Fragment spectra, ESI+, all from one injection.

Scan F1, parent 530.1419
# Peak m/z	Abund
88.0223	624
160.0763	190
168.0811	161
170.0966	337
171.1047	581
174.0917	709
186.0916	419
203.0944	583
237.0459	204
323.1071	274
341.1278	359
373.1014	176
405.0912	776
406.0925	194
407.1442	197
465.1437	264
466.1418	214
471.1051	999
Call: Ion formula probably C25H28N3O6S2+. Eluted at 14.5 min.
Peak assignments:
471.1051 C23H23N2O5S2+
407.1442 C23H23N2O3S+
405.0912 C22H17N2O4S+
373.1014 C22H17N2O2S+
203.0944 C12H13NO2+•
186.0916 C12H12NO+
160.0763 C10H10NO+
88.0223 C3H6NS+

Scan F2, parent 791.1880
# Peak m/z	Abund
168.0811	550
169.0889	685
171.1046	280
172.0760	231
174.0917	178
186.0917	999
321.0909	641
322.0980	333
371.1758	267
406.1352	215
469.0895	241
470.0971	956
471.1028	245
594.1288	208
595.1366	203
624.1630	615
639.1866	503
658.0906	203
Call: No formula scored well. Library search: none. Eluted at 14.5 min.

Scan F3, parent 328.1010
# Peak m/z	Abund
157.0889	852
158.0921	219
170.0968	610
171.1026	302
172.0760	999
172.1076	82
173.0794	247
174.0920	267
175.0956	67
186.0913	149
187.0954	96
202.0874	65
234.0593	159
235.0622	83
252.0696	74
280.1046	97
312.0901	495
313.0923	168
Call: Tentative formulas, best first: C12H19NNaO8+, score 0.32. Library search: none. Eluted at 14.5 min.

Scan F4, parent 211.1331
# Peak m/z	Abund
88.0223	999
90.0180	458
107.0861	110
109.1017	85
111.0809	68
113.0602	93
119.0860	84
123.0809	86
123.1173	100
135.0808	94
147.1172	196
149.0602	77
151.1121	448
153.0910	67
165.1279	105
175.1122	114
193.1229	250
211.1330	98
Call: Ion C12H19O3+, likely [M+H]+ of C12H18O3; structure open. Much of the strong signal is not assigned to this ion. Eluted at 14.5 min.

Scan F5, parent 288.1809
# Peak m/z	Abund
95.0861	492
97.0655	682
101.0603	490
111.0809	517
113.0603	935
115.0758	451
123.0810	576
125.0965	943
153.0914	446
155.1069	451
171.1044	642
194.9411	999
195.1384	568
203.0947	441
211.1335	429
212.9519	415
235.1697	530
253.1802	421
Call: Ion formula probably C14H26NO5+. Eluted at 14.5 min.
Ranked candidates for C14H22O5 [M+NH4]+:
CC(=O)OC1CCC2(C)OC(=O)CCC2OC1(C)C: 0.10
CC(=O)OCC=C(C)C1OC(=O)C(C)(C)C(O)C1C: 0.04
something else: 0.86
Peak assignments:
211.1335 C12H19O3+
195.1384 C12H19O2+
155.1069 C9H15O2+
153.0914 C9H13O2+
125.0965 C8H13O+
123.0810 C8H11O+
115.0758 C6H11O2+
113.0603 C6H9O2+
111.0809 C7H11O+
101.0603 C5H9O2+
97.0655 C6H9O+
95.0861 C7H11+

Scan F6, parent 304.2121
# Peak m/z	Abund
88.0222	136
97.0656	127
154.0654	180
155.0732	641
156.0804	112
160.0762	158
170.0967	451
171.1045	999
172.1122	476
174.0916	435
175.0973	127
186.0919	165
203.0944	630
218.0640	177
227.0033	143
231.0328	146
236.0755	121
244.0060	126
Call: Small ions: 97.0656 C6H9O+. No formula scored well. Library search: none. Eluted at 14.5 min.

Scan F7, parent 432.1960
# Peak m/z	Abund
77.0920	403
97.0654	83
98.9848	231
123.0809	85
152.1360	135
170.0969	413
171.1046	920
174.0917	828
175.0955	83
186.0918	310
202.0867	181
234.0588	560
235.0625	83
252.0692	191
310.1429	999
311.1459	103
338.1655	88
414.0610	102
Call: Ion formula probably C22H30N3O4S+. Eluted at 14.5 min.
Peak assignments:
252.0692 C12H14NO3S+
234.0588 C12H12NO2S+
202.0867 C12H12NO2+
186.0918 C12H12NO+
123.0809 C8H11O+
97.0654 C6H9O+

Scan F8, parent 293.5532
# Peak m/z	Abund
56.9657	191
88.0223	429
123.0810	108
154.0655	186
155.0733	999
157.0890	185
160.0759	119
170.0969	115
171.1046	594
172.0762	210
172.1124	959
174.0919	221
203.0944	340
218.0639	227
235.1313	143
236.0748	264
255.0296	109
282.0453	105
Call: No formula scored well. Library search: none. Eluted at 14.5 min.

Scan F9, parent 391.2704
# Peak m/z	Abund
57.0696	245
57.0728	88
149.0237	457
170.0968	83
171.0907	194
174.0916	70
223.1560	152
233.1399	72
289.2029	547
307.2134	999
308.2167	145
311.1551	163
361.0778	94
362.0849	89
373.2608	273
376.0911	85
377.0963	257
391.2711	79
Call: Precursor loses H2O to 373.2608. Small ions: 57.0696 C4H9+. Tentative formulas, best first: C21H35N4O3+, score 0.38. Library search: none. Eluted at 14.5 min.

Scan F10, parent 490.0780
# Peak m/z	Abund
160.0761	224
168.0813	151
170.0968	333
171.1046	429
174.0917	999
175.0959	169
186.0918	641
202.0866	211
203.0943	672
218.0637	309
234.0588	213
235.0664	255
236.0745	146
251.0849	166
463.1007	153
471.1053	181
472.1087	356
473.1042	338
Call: No formula scored well. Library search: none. Eluted at 14.5 min.

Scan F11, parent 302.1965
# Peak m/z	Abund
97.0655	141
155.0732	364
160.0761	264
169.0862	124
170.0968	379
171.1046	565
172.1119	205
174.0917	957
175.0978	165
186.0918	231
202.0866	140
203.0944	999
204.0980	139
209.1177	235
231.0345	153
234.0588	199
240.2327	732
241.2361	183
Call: Ion formula probably C15H28NO5+. Eluted at 14.5 min.

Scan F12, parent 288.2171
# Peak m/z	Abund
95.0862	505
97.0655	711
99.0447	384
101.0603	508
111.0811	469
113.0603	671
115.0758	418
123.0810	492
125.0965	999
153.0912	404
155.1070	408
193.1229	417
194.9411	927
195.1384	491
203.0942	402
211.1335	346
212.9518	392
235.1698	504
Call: Ion formula probably C15H30NO4+. Eluted at 14.5 min.
Peak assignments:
235.1698 C15H23O2+
211.1335 C12H19O3+
195.1384 C12H19O2+
193.1229 C12H17O2+
155.1070 C9H15O2+
153.0912 C9H13O2+
125.0965 C8H13O+
123.0810 C8H11O+
115.0758 C6H11O2+
113.0603 C6H9O2+
111.0811 C7H11O+
101.0603 C5H9O2+
99.0447 C5H7O2+
97.0655 C6H9O+
95.0862 C7H11+

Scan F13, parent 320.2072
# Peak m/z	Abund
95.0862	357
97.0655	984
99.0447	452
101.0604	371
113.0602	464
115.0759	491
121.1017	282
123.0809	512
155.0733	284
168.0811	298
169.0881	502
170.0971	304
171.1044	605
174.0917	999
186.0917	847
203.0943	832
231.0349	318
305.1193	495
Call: Ion formula probably C15H30NO6+. Eluted at 14.5 min.
Peak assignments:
168.0811 C12H10N+
155.0733 C11H9N+•
123.0809 C8H11O+
121.1017 C9H13+
115.0759 C6H11O2+
113.0602 C6H9O2+
101.0604 C5H9O2+
99.0447 C5H7O2+
97.0655 C6H9O+
95.0862 C7H11+

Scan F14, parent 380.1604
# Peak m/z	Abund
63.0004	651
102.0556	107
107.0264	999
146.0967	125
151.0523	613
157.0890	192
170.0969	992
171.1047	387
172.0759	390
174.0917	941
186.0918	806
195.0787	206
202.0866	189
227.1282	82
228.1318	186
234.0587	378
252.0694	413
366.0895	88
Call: Small ions: 146.0967 C10H12N+, 102.0556 C4H8NO2+. No formula scored well. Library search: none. Eluted at 14.5 min.

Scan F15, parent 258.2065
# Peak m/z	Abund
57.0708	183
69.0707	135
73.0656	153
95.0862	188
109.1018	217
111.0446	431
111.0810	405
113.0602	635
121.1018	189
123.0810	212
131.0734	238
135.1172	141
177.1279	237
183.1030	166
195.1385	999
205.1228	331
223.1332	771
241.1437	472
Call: Ion C14H28NO3+, likely [M+NH4]+ of C14H24O3; structure open. Eluted at 14.5 min.
Peak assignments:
195.1385 C12H19O2+
177.1279 C12H17O+
135.1172 C10H15+
123.0810 C8H11O+
121.1018 C9H13+
113.0602 C6H9O2+
111.0810 C7H11O+
111.0446 C6H7O2+
109.1018 C8H13+
95.0862 C7H11+
73.0656 C4H9O+
69.0707 C5H9+
57.0708 C4H9+

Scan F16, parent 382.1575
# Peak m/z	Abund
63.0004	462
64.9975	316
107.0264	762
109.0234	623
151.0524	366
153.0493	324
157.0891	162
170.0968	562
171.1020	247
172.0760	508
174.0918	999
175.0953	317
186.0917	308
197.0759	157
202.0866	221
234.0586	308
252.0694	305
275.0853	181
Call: No formula scored well. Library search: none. Eluted at 14.5 min.

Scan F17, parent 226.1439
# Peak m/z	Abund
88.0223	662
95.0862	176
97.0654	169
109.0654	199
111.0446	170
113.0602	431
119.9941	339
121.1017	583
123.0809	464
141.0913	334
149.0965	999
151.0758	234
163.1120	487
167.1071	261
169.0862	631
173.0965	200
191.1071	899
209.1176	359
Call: Ion formula probably C12H20NO3+. Eluted at 14.5 min.
Peak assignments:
209.1176 C12H17O3+
191.1071 C12H15O2+
173.0965 C12H13O+
169.0862 C9H13O3+
167.1071 C10H15O2+
163.1120 C11H15O+
151.0758 C9H11O2+
149.0965 C10H13O+
141.0913 C8H13O2+
123.0809 C8H11O+
121.1017 C9H13+
113.0602 C6H9O2+
111.0446 C6H7O2+
109.0654 C7H9O+
97.0654 C6H9O+
95.0862 C7H11+

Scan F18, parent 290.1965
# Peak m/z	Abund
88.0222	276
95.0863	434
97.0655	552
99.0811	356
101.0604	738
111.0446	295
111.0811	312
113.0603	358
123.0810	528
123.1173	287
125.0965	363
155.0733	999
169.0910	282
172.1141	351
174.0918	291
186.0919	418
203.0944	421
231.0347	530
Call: Ion formula probably C14H28NO5+. Eluted at 14.5 min.
Peak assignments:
125.0965 C8H13O+
123.1173 C9H15+
123.0810 C8H11O+
113.0603 C6H9O2+
111.0811 C7H11O+
111.0446 C6H7O2+
101.0604 C5H9O2+
99.0811 C6H11O+
97.0655 C6H9O+
95.0863 C7H11+

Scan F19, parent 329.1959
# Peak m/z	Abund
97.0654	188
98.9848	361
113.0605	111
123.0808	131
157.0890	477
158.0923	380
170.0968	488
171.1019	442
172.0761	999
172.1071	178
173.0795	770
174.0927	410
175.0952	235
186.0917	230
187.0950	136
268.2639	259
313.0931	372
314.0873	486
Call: Small ions: 123.0808 C8H11O+, 113.0605 C6H9O2+, 97.0654 C6H9O+. No formula scored well. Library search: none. Eluted at 14.5 min.

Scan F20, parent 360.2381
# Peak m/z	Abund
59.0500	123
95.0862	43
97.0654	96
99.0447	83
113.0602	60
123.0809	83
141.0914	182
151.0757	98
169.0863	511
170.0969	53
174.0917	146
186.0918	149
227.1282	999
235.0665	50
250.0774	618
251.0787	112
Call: Ion C18H34NO6+, likely [M+NH4]+ of C18H30O6; structure open. Eluted at 14.5 min.
Peak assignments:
227.1282 C12H19O4+
186.0918 C12H12NO+
169.0863 C9H13O3+
151.0757 C9H11O2+
141.0914 C8H13O2+
123.0809 C8H11O+
113.0602 C6H9O2+
99.0447 C5H7O2+
97.0654 C6H9O+
95.0862 C7H11+
59.0500 C3H7O+

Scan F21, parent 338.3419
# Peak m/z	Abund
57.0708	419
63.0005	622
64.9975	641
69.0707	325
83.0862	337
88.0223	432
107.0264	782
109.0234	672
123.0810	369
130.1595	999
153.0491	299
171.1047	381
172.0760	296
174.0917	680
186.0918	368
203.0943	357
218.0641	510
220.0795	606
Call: Ion formula probably C22H44NO+. Much of the strong signal is not assigned to this ion. Eluted at 14.5 min.

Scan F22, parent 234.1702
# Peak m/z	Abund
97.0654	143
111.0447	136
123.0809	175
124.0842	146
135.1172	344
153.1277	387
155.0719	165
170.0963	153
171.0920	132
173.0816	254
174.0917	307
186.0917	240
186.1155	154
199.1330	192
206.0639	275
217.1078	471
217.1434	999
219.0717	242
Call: The ion is C11H24NO4+. Eluted at 14.5 min.

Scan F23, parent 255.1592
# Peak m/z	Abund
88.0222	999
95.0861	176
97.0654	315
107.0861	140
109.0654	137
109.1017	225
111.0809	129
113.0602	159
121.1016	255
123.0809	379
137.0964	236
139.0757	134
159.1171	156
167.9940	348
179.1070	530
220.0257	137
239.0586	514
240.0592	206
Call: Ion C14H23O4+, likely [M+H]+ of C14H22O4; structure open. Eluted at 14.6 min.
Peak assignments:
179.1070 C11H15O2+
159.1171 C12H15+
139.0757 C8H11O2+
137.0964 C9H13O+
123.0809 C8H11O+
121.1016 C9H13+
113.0602 C6H9O2+
111.0809 C7H11O+
109.1017 C8H13+
109.0654 C7H9O+
107.0861 C8H11+
97.0654 C6H9O+
95.0861 C7H11+

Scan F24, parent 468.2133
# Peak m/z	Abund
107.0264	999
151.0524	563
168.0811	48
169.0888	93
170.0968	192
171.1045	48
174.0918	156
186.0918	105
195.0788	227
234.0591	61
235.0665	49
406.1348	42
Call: Tentative formulas, best first: C21H36NNaO7P+, score 0.54. The first would be C21H36NO7P as [M+Na]+. If C21H36NNaO7P+: peaks explained: 186.0918 C12H12NO+, 168.0811 C12H10N+. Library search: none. Eluted at 14.6 min.

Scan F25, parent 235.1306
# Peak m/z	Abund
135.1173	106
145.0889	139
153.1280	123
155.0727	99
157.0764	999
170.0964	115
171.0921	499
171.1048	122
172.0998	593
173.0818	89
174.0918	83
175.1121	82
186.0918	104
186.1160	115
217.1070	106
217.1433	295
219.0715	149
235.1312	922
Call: Ion formula probably C12H20NaO3+. This ion alone may not settle the call. Much of the strong signal is not assigned to this ion. Eluted at 14.6 min.

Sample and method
Source given for the study: environmental samples
Sample: method: amino acid targeted analysis; material: fracking fluid
Project: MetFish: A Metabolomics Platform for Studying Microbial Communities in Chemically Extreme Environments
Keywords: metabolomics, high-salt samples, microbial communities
